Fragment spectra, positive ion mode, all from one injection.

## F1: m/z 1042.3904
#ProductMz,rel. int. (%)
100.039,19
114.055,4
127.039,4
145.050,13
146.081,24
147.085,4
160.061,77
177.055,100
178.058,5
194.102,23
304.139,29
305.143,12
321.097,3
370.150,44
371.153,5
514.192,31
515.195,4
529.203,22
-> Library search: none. No confident formula. By mass alone: 146.081 C6H12NO3+, 100.039 C4H6NO2+. It comes off at 1.7 min.

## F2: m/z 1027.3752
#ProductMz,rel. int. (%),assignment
127.039,3,
145.050,23,C6H9O4+
159.044,2,
177.055,100,C10H9O3+
178.058,4,
194.102,3,
321.097,5,C16H17O7+
370.150,5,C17H24NO8+
514.192,36,C23H32NO12+
515.195,3,
-> Ion formula probably C46H63N2O24+. Confidence 0.81. It comes off at 1.7 min.
Chance of each structure for C23H31NO12 [2M+H]+: Methoxyhygromycin A, COC1C(O)C(O)C(NC(=O)C(C)=Cc2ccc(OC3OC(C(C)=O)C(O)C3O)c(O)c2)C(O)C1O, p=30%; something else, p=70%

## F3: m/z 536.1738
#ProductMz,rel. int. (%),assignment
114.013,1,
123.898,1,
169.097,1,
177.055,1,C10H9O3+
197.128,2,
269.113,1,
279.134,3,C17H20NaO2+
324.714,1,
339.374,1,
392.106,1,
392.132,17,C17H23NNaO8+
415.039,1,
415.402,1,
452.239,1,
492.466,1,
518.164,5,C23H29NNaO11+ (loss of H2O)
519.170,1,
536.174,100,C23H31NNaO12+ (precursor)
-> [M+Na]+ of C23H31NO12; a weak lead is Methoxyhygromycin A, COC1C(O)C(O)C(NC(=O)C(C)=Cc2ccc(OC3OC(C(C)=O)C(O)C3O)c(O)c2)C(O)C1O or something close to it. Class: Organooxygen compounds. Confidence 0.58. It comes off at 1.5 min.
Chance of each structure for C23H31NO12 [M+Na]+: Methoxyhygromycin A, COC1C(O)C(O)C(NC(=O)C(C)=Cc2ccc(OC3OC(C(C)=O)C(O)C3O)c(O)c2)C(O)C1O, p=58%; something else, p=42%

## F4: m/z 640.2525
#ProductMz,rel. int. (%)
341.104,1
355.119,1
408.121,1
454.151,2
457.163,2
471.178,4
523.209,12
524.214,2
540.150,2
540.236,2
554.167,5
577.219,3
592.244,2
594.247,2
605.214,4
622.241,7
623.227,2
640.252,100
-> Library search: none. Tentative formulas, best first: C32H38N3O11+ 0.13. Precursor loses NH3 to 623.227, H2O to 622.241, H2O + NH3 to 605.214, CH2O2 to 594.247. It comes off at 1.8 min.

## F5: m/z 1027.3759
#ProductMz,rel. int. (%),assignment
127.039,4,
145.050,17,C6H9O4+
177.055,100,C10H9O3+
178.058,4,
321.098,4,C16H17O7+
370.150,3,
514.192,42,C23H32NO12+
515.195,5,
-> Ion formula probably C46H63N2O24+. Confidence 0.81. It comes off at 1.6 min.
Chance of each structure for C23H31NO12 [2M+H]+: Methoxyhygromycin A, COC1C(O)C(O)C(NC(=O)C(C)=Cc2ccc(OC3OC(C(C)=O)C(O)C3O)c(O)c2)C(O)C1O, p=30%; something else, p=70%

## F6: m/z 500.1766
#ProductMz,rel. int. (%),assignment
127.039,5,C6H7O3+
145.050,14,C6H9O4+
163.039,96,C9H7O3+
164.042,5,
177.055,100,C10H9O3+
178.058,7,
194.102,4,
338.123,3,
356.134,5,C16H22NO8+
500.176,7,C22H30NO12+ (precursor)
-> Ion formula probably C22H30NO12+. Confidence 0.89. It comes off at 1.1 min.

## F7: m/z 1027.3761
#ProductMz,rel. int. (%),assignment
127.039,5,C6H7O3+
145.050,15,C6H9O4+
177.055,100,C10H9O3+
178.058,5,
194.102,2,
321.097,3,
370.150,3,
514.192,42,C23H32NO12+
515.195,5,
-> Ion formula probably C46H63N2O24+. Confidence 0.81. It comes off at 1.9 min.
Chance of each structure for C23H31NO12 [2M+H]+: Methoxyhygromycin A, COC1C(O)C(O)C(NC(=O)C(C)=Cc2ccc(OC3OC(C(C)=O)C(O)C3O)c(O)c2)C(O)C1O, p=30%; something else, p=70%

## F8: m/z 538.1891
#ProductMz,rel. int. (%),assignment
374.121,3,C17H21NNaO7+
392.132,85,C17H23NNaO8+
393.135,10,
520.179,2,
538.189,100,C23H33NNaO12+ (precursor)
-> Likely formula C23H33NO12 ([M+Na]+, ion C23H33NNaO12+). Confidence 0.77. It comes off at 1.5 min.

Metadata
Organism: Streptomyces sp.
Instrument: Q Exactive
Run details: extract: methanol; material: culture extract; medium: ISP-2 agar; time: 14 days; method: C18 reversed phase, positive mode DDA, Q Exactive
Project: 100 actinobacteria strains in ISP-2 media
